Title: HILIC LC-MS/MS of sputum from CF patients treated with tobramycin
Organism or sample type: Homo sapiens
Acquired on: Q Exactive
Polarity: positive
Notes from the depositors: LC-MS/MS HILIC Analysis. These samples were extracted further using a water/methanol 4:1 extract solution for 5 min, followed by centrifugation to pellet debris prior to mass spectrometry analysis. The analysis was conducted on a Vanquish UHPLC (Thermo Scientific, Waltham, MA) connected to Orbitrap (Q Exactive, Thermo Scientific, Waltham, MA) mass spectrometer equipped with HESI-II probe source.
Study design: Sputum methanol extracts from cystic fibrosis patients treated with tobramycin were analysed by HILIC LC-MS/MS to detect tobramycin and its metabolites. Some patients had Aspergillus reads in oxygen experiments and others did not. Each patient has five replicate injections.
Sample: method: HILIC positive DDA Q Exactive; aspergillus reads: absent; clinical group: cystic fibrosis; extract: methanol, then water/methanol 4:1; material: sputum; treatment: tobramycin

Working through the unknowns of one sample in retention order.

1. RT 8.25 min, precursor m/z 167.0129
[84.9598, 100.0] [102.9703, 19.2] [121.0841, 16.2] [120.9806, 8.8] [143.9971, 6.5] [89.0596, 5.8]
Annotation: Likely inorganic or metal-containing ion.

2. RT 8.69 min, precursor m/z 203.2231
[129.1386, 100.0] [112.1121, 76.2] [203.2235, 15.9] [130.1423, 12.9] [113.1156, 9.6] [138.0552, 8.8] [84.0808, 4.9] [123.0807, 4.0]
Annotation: Likely Spermine, NCCCNCCCCNCCCN (C10H26N4, [M+H]+). Class: Organonitrogen compounds.
Ranked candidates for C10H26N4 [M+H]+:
Spermine, NCCCNCCCCNCCCN: 0.82
other: 0.18
Assigned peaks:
203.2235 C10H27N4+ (precursor)
129.1386 C7H17N2+ (*CCCCNCCCN)
84.0808 C5H10N+

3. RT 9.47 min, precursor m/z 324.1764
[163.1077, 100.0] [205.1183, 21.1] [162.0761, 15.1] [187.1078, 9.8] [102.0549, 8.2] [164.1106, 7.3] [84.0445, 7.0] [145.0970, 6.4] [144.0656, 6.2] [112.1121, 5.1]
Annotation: Ion C12H26N3O7+, likely [M+H]+ of C12H25N3O7; structure open.
Ranked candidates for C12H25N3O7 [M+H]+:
4-O-(6-Amino-6-deoxy-glucopyranosyl)-2-deoxy-streptamine, NCC1OC(OC2C(N)CC(N)C(O)C2O)C(O)C(O)C1O: 0.21
Paromamine, NC1CC(N)C(OC2OC(CO)C(O)C(O)C2N)C(O)C1O: 0.19
Tobramycin, fragment AB or degraded, NC1CC(N)C(OC2OC(CO)C(O)C(N)C2O)C(O)C1O: 0.18
other: 0.42
Assigned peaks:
205.1183 C8H17N2O4+
187.1078 C8H15N2O3+
163.1077 C6H15N2O3+
162.0761 C6H12NO4+
145.0970 C6H13N2O2+
144.0656 C6H10NO3+
112.1121 C7H14N+
102.0549 C4H8NO2+
84.0445 C4H6NO+

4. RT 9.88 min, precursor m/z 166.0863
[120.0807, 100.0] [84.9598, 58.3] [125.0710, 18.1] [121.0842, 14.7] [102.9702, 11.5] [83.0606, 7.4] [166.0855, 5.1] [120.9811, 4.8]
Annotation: Tentatively Phenylalanine, NC(Cc1ccccc1)C(=O)O (C9H11NO2, [M+H]+). Much of the strong signal is not assigned to this ion.

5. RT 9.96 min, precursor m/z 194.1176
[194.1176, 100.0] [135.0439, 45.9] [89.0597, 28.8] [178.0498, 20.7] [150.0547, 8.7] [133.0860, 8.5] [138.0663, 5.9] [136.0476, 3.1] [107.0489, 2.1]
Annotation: Ion C11H16NO2+, likely [M+H]+ of C11H15NO2; structure open.
Assigned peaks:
194.1176 C11H16NO2+ (precursor)
150.0547 C8H8NO2+ (C3H8 lost)
135.0439 C8H7O2+ (C3H9N lost)
107.0489 C7H7O+ (C4H9NO lost)

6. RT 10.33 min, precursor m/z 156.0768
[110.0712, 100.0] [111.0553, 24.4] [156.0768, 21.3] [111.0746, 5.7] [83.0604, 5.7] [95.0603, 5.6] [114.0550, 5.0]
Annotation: Likely histidine, NC(Cc1c[nH]cn1)C(=O)O (C6H9N3O2, [M+H]+).
Ranked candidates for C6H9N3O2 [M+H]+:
histidine, NC(Cc1c[nH]cn1)C(=O)O: 0.89
other: 0.11
Assigned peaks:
156.0768 C6H10N3O2+ (precursor)
114.0550 C5H8NO2+ (CH2N2 lost)
111.0553 C5H7N2O+ (CH3NO lost)
110.0712 C5H8N3+ histidine immonium
95.0603 C5H7N2+ (CH3NO2 lost)
83.0604 C4H7N2+ (*Cc1c[nH]cn1)

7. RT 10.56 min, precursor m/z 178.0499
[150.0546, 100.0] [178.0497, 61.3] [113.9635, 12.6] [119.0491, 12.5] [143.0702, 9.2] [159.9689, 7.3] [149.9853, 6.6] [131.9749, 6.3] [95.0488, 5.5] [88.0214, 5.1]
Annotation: Tentative composition C9H8NO3+.
Ranked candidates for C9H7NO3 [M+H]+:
5-Methoxyisatin, COc1ccc2c(c1)C(=O)C(=O)N2: 0.17
other: 0.83
Assigned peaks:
178.0497 C9H8NO3+ (precursor)
150.0546 C8H8NO2+ (CO lost)
119.0491 C8H7O+ (CHNO2 lost)
95.0488 C6H7O+ (C3HNO2 lost)

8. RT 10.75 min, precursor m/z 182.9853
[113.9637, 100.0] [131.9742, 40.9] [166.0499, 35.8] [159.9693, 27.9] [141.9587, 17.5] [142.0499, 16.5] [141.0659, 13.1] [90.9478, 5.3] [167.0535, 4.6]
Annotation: Likely inorganic or metal-containing ion.

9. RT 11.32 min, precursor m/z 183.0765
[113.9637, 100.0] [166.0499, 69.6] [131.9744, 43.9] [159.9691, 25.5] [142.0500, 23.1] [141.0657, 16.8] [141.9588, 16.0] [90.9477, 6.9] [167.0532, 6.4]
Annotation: Tentative composition C8H11N2O3+. This ion alone may not settle the call. Much of the strong signal is not assigned to this ion.

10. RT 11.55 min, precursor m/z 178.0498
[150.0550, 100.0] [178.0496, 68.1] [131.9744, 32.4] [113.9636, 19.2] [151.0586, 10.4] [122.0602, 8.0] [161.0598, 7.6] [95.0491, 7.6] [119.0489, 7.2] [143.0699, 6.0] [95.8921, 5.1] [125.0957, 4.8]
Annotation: Tentative composition C9H8NO3+.
Ranked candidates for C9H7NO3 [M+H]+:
5-Methoxyisatin, COc1ccc2c(c1)C(=O)C(=O)N2: 0.17
other: 0.83
Assigned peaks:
178.0496 C9H8NO3+ (precursor)
150.0550 C8H8NO2+ (CO lost)
122.0602 C7H8NO+ (C2O2 lost)
119.0489 C8H7O+ (CHNO2 lost)
95.0491 C6H7O+ (C3HNO2 lost)

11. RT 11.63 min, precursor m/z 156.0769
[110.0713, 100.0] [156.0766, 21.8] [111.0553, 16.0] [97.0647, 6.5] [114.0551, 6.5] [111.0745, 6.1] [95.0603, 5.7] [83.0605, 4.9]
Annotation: Likely histidine, NC(Cc1c[nH]cn1)C(=O)O (C6H9N3O2, [M+H]+).
Ranked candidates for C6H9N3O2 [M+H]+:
histidine, NC(Cc1c[nH]cn1)C(=O)O: 0.88
other: 0.12
Assigned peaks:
156.0766 C6H10N3O2+ (precursor)
114.0551 C5H8NO2+ (CH2N2 lost)
111.0553 C5H7N2O+ (CH3NO lost)
110.0713 C5H8N3+ histidine immonium
95.0603 C5H7N2+ (CH3NO2 lost)
83.0605 C4H7N2+ (*Cc1c[nH]cn1)

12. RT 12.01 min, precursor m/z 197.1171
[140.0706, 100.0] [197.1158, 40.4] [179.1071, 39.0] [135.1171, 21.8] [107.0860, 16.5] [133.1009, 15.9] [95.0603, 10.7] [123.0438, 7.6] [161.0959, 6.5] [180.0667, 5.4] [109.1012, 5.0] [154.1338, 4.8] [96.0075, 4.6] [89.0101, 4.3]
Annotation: Likely Loliolide, CC1(C)CC(O)CC2(C)OC(=O)C=C12 (C11H16O3, [M+H]+).

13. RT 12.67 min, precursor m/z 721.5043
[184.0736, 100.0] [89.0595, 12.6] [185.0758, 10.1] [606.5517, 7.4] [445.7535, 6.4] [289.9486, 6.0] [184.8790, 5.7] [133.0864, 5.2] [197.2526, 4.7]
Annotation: Small ions: 133.0864 C6H13O3+, 89.0595 C4H9O2+. No formula scored well. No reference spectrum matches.

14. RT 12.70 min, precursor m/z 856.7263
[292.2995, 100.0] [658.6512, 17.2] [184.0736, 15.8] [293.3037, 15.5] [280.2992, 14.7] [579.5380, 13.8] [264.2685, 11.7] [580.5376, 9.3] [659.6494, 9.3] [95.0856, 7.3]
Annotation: A weak lead: HexCer 44:1;O3, C50H97NO9, [M+H]+.
Assigned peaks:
659.6494 C48H83+
658.6512 C44H84NO2+
579.5380 C37H71O4+
292.2995 C20H38N+
280.2992 C19H38N+
264.2685 C18H34N+
184.0736 C9H12O4+•
95.0856 C7H11+

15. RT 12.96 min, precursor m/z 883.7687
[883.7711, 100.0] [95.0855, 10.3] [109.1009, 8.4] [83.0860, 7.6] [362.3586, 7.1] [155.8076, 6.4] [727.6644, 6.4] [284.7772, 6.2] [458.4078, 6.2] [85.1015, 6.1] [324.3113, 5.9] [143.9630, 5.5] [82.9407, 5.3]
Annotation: Tentative composition C55H104NaO6+. This ion alone may not settle the call.
